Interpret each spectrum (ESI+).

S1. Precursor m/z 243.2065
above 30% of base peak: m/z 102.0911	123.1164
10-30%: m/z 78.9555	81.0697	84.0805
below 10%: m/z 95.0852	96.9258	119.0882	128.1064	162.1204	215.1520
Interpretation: Tentative composition C13H27N2O2+. tR 37 s.
Annotated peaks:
128.1064 C7H14NO+
123.1164 C9H15+
102.0911 C5H12NO+
95.0852 C7H11+
84.0805 C5H10N+
81.0697 C6H9+

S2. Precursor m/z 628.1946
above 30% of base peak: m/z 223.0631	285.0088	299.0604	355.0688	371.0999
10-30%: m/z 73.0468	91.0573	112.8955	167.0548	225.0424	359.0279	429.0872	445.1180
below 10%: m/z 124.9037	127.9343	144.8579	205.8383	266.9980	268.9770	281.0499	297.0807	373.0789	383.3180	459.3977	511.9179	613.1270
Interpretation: Reads as siloxane background ion. tR 31 s.

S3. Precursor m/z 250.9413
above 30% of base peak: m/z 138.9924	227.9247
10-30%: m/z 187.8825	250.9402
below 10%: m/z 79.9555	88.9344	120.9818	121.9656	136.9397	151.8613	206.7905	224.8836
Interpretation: Reads as inorganic or metal-containing ion. tR 45 s.

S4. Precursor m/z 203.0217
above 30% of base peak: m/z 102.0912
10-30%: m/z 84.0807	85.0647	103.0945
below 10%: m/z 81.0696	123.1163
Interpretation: Unknown. tR 82 s.

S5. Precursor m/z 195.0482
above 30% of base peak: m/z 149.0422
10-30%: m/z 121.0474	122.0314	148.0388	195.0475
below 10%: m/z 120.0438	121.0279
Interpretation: Ion formula C9H8NO4+; adduct and structure open. What was isolated is the M+1 isotope of that ion. tR 89 s.

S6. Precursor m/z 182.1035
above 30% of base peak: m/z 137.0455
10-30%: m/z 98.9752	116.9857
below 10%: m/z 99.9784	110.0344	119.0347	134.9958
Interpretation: Neutral losses: C2H7N to 137.0455. Fragments with one fitting formula: 137.0455 C5H5N4O+. tR 61 s.

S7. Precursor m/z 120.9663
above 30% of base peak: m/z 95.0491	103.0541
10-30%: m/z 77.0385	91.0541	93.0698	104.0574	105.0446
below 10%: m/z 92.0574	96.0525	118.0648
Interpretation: No annotation. tR 84 s.

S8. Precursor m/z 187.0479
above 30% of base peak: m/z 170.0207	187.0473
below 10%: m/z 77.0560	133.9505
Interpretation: C8H8N2NaO2+; most likely C8H8N2O2 as [M+Na]+. No structure assigned. This ion alone may not settle the call. tR 88 s.
Annotated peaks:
187.0473 C8H8N2NaO2+ (precursor)
170.0207 C8H5NNaO2+

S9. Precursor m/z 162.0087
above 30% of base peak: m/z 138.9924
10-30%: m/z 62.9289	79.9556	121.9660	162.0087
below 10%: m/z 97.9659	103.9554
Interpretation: Reads as inorganic or metal-containing ion. tR 45 s.

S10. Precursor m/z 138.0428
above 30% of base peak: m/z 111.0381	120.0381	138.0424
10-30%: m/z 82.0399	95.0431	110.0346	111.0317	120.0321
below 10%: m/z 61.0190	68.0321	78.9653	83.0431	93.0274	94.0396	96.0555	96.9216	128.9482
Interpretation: Neutral losses: H2O to 120.0321, HCN to 111.0317. Fragments with one fitting formula: 82.0399 C3H4N3+. tR 62 s.

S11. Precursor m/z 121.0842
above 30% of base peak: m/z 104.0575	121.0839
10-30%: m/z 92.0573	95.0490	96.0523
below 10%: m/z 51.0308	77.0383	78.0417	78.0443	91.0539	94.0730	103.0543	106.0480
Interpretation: Ion formula C8H10N+; adduct and structure open. What was isolated is the M+1 isotope of that ion. tR 85 s.

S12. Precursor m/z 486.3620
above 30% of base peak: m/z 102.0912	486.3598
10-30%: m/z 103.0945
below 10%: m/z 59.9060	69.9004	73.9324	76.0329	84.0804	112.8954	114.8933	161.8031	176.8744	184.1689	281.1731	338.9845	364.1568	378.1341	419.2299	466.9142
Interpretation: Fragments with one fitting formula: 102.0912 C5H12NO+, 84.0804 C5H10N+. tR 38 s.

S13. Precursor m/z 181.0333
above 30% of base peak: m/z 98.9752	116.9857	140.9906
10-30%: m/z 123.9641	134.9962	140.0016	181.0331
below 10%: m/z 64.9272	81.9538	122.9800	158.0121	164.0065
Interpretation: Reads as inorganic or metal-containing ion. tR 45 s.

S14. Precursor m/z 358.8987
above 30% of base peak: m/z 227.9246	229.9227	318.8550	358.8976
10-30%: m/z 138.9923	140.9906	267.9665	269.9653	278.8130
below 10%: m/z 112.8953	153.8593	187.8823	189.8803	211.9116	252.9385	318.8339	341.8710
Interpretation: Reads as inorganic or metal-containing ion. tR 45 s.

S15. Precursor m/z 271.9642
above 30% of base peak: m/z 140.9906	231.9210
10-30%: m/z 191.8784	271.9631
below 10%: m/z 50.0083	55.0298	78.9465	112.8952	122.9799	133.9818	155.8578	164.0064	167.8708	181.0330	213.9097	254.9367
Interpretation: Reads as inorganic or metal-containing ion. tR 45 s.

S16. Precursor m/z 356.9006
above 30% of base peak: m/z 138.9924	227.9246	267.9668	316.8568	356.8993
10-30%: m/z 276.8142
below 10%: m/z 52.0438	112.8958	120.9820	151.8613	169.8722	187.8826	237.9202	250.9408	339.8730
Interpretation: Reads as inorganic or metal-containing ion. tR 45 s.

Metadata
MS platform: Thermo Fusion
Sample: run type: standard; method: positive ion mode; material: metabolite standards
Data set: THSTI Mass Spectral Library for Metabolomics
Tags: metabolomics, standards
